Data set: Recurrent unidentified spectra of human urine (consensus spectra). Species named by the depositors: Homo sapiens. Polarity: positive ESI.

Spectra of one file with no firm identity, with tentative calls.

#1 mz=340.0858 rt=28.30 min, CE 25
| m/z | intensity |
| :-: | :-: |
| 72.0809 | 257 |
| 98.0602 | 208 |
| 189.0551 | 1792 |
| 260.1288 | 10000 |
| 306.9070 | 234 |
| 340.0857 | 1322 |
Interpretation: Mass differences fit SO3 to 260.1288. Tentative formulas, best first: C15H18NO6S+ (score 0.58, explains 75%). The first would be C15H17NO6S as [M+H]+. Under C15H18NO6S+: fragment formulas: 260.1288 C15H18NO3+, 189.0551 C11H9O3+.

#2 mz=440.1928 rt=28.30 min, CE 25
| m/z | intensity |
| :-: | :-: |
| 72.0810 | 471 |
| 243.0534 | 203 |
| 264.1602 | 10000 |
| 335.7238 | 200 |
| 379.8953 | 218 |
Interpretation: Best ion formula, uncertain: C21H30NO9+. (p = 0.66).
Annotated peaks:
- m/z 72.0810 C4H10N+
- m/z 264.1602 C15H22NO3+

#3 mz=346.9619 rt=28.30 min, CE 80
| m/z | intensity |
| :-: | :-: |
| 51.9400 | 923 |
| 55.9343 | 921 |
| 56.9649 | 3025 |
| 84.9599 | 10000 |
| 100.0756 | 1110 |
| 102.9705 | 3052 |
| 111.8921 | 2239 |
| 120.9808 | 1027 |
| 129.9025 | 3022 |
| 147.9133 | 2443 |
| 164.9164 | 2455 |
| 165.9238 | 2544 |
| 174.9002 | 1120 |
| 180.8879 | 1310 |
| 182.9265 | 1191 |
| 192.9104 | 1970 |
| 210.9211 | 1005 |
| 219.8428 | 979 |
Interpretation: Likely inorganic or metal-containing ion. (p = 0.65)

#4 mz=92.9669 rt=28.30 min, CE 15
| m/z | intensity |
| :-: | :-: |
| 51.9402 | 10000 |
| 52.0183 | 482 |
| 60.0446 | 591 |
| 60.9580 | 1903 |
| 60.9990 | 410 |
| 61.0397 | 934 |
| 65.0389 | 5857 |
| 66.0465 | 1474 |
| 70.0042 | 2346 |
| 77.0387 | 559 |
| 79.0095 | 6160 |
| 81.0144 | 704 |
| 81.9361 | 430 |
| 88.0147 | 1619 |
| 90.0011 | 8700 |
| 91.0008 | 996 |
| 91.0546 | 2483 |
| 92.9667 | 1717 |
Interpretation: No annotation.

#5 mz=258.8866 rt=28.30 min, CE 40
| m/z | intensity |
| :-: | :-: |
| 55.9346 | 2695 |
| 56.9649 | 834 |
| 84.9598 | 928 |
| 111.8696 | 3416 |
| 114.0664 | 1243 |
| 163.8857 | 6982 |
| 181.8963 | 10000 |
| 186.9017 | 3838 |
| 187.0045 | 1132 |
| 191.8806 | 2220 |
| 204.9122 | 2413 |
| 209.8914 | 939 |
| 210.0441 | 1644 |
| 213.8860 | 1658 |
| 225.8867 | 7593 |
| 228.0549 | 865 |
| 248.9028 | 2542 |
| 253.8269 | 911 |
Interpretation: Likely inorganic or metal-containing ion. A better scan would help confirm this. (p = 0.78)

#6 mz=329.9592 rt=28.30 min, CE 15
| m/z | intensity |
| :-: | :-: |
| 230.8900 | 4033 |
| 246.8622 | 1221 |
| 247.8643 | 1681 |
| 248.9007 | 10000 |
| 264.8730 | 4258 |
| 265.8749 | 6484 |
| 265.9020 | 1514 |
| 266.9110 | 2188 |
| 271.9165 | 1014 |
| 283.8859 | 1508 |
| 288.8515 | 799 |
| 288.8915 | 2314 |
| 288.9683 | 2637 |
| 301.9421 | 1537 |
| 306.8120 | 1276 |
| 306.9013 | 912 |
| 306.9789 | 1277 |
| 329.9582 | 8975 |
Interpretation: Likely inorganic or metal-containing ion. (p = 0.80)

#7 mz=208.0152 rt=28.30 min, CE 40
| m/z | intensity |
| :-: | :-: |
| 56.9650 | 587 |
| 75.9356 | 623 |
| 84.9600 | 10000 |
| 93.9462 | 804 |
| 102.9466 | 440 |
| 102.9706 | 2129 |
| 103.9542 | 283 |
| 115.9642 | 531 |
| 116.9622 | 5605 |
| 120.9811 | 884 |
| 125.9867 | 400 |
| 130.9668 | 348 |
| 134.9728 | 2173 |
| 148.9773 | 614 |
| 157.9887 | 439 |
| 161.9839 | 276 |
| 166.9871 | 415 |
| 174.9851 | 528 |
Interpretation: Likely inorganic or metal-containing ion. (p = 0.80)

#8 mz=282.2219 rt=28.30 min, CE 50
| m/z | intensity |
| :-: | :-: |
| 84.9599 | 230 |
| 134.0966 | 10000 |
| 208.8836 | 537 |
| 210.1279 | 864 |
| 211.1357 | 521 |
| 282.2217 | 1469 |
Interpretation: [M+H]+ of C20H27N; best candidate, uncertain: N-phenyl-4-(2,4,4-trimethylpentan-2-yl)aniline, CC(C)(C)CC(C)(C)c1ccc(Nc2ccccc2)cc1. (p = 0.56).
Ranked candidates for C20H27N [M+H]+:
- N-phenyl-4-(2,4,4-trimethylpentan-2-yl)aniline, CC(C)(C)CC(C)(C)c1ccc(Nc2ccccc2)cc1 56%
- DBDPA, CC(C)(C)c1ccc(Nc2ccc(C(C)(C)C)cc2)cc1 10%
- 4-(2-methylheptan-2-yl)-N-phenylaniline, CCCCCC(C)(C)c1ccc(Nc2ccccc2)cc1 6%
- other 28%
Annotated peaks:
- m/z 134.0966 C9H12N+
- m/z 210.1279 C15H16N+
- m/z 282.2217 precursor

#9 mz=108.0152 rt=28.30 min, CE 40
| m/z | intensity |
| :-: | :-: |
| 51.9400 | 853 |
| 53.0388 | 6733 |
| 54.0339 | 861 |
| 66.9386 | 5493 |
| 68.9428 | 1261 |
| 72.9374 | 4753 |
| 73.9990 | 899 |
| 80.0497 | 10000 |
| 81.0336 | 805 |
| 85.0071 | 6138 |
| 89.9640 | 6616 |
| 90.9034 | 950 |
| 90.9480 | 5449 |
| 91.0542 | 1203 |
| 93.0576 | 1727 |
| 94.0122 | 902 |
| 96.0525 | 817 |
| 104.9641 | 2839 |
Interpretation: Not annotated.

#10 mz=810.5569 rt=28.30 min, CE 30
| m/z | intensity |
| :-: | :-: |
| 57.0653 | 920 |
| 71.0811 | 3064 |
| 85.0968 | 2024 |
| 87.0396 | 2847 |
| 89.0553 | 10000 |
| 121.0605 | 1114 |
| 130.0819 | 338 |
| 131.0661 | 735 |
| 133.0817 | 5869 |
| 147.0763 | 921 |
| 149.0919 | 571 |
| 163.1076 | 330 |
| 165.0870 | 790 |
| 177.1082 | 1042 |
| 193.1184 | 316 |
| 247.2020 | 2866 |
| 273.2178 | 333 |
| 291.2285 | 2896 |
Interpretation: By mass alone: 149.0919 C5H13N2O3+, 147.0763 C5H11N2O3+.

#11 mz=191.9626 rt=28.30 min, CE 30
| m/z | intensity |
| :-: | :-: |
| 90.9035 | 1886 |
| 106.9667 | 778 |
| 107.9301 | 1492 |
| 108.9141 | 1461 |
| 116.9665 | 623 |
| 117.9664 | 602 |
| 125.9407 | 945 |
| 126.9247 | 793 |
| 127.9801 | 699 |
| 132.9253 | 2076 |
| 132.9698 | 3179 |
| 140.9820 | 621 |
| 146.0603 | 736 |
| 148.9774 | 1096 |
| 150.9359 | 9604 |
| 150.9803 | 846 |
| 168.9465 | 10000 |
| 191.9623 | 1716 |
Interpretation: Reads as iron adduct ion (FeC3H7N3OCl+). (p = 0.85)

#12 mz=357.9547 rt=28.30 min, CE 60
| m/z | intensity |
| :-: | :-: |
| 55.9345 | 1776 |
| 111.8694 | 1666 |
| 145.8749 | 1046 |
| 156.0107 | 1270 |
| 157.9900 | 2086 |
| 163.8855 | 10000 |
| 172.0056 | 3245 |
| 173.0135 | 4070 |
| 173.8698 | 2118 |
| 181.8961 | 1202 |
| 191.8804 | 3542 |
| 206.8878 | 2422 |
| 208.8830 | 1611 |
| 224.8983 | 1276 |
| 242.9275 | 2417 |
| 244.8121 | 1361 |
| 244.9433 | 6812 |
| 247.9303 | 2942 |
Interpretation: Likely inorganic or metal-containing ion. (p = 0.80)

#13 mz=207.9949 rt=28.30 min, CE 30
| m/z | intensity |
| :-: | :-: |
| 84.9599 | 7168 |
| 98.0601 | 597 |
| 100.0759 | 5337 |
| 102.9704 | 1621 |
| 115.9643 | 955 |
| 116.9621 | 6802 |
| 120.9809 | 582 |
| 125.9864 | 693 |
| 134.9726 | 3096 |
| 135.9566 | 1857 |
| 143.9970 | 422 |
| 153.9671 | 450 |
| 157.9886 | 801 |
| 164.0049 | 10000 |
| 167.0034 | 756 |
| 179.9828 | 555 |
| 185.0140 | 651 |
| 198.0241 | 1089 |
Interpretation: Likely inorganic or metal-containing ion. (p = 0.80)

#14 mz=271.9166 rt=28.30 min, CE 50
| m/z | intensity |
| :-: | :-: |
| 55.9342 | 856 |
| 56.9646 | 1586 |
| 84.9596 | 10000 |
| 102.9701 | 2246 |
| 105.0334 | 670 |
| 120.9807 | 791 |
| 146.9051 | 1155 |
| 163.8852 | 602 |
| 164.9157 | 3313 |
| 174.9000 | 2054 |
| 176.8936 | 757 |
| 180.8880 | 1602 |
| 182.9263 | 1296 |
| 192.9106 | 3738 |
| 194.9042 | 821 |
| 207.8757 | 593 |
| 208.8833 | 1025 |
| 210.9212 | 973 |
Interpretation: Likely inorganic or metal-containing ion. (p = 0.80)

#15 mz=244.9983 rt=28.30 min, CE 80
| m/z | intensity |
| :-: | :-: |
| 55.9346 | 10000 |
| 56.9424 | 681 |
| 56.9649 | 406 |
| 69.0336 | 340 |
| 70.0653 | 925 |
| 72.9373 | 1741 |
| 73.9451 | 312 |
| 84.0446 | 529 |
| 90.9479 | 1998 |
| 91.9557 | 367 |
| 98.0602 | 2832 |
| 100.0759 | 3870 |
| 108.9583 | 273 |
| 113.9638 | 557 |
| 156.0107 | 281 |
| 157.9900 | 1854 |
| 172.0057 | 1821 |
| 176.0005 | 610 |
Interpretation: Reads as iron adduct ion (FeC7H11NO5+). (p = 0.70)
